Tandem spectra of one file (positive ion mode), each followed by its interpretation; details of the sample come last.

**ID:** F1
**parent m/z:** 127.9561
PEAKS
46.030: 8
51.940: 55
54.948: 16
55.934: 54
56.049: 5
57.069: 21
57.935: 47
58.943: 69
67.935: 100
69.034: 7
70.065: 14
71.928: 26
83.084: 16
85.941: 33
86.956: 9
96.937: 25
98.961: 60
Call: Likely inorganic or metal-containing ion. (p = 0.80).

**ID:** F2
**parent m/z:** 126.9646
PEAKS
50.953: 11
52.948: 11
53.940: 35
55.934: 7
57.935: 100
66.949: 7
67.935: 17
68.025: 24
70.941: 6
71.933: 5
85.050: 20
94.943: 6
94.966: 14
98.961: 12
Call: Likely inorganic or metal-containing ion. (p = 0.80).

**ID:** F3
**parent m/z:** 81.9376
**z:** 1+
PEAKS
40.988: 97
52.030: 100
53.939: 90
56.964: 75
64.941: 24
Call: Likely inorganic or metal-containing ion. (p = 0.65).

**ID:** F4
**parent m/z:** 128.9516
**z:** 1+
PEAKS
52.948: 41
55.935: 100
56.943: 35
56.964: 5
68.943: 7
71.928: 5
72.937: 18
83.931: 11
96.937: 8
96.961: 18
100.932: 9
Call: Likely inorganic or metal-containing ion. (p = 0.80).

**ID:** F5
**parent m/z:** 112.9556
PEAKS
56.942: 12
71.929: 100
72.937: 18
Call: Likely inorganic or metal-containing ion. (p = 0.80).

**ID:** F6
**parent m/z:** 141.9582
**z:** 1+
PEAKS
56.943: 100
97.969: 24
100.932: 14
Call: Likely inorganic or metal-containing ion. (p = 0.80).

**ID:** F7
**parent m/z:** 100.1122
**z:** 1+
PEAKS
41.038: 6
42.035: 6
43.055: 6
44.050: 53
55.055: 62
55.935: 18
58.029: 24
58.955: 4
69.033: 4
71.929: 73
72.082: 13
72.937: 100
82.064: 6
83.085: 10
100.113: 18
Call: Ion C6H14N+, likely [M+H]+ of C6H13N; structure open. Much of the strong signal is not assigned to this ion.

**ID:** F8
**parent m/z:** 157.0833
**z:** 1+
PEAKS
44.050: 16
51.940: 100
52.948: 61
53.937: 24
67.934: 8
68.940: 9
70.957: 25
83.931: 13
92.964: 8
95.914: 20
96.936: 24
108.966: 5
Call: Likely inorganic or metal-containing ion. (p = 0.80).

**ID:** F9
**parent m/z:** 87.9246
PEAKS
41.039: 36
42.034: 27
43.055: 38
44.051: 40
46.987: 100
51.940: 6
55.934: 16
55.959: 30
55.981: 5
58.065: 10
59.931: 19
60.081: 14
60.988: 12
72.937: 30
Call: Likely inorganic or metal-containing ion. (p = 0.80).

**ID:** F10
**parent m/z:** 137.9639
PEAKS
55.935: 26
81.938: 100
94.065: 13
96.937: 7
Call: Likely inorganic or metal-containing ion. (p = 0.80).

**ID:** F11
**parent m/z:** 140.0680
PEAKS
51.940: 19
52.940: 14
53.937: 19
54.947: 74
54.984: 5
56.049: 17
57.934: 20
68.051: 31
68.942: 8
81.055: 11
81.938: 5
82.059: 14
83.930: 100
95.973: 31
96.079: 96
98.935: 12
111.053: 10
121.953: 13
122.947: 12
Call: Likely inorganic or metal-containing ion. This scan alone may not settle the call. (p = 0.78).

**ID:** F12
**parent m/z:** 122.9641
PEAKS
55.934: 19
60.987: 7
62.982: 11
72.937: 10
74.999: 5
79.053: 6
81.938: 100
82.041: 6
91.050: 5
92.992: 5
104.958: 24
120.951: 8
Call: Likely inorganic or metal-containing ion. (p = 0.80).

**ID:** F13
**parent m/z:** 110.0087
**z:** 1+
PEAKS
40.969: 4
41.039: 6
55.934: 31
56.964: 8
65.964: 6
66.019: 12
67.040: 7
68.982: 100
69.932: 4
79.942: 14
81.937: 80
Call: Likely inorganic or metal-containing ion. (p = 0.80).

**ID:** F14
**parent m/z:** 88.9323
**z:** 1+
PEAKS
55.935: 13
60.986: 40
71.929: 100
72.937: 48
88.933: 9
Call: Likely inorganic or metal-containing ion. (p = 0.80).

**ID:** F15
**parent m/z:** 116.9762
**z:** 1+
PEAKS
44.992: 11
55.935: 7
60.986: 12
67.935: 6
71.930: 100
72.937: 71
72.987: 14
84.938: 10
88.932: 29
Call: Likely inorganic or metal-containing ion. (p = 0.80).

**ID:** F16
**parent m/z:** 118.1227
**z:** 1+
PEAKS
44.050: 46 <C2H6N+ (loss of C4H10O)>
45.034: 20 <C2H5O+ (loss of C4H11N)>
58.065: 78 <C3H8N+ (loss of C3H8O)>
59.073: 100
71.929: 4
72.081: 28 <C4H10N+ (loss of C2H6O)>
72.938: 14
74.096: 12 <C4H12N+ (loss of C2H4O)>
100.112: 22 <C6H14N+ (loss of H2O)>
118.122: 10 <precursor>
Call: [M+H]+ of C6H15NO, probably N,N-Diethylethanolamine, CCN(CC)CCO. (p = 0.80).
Structure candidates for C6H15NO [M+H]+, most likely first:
- N,N-Diethylethanolamine, CCN(CC)CCO (0.80)
- something else (0.20)

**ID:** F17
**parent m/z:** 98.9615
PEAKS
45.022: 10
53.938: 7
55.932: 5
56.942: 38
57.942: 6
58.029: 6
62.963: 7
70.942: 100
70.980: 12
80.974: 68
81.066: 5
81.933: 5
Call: Likely inorganic or metal-containing ion. (p = 0.80).

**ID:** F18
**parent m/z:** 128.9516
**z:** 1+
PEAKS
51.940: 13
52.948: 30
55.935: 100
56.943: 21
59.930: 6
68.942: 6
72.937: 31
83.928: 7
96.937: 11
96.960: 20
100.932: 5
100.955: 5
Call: Likely inorganic or metal-containing ion. (p = 0.80).

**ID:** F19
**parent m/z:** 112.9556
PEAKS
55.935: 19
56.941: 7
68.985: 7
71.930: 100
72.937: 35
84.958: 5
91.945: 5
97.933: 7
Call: Likely inorganic or metal-containing ion. (p = 0.80).

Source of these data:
Organism or sample type: Homo sapiens
Instrument: 6545 Q-TOF LC/MS
Study: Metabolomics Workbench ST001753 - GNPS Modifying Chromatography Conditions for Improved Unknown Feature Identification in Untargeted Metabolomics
Tags: GNPS
MassIVE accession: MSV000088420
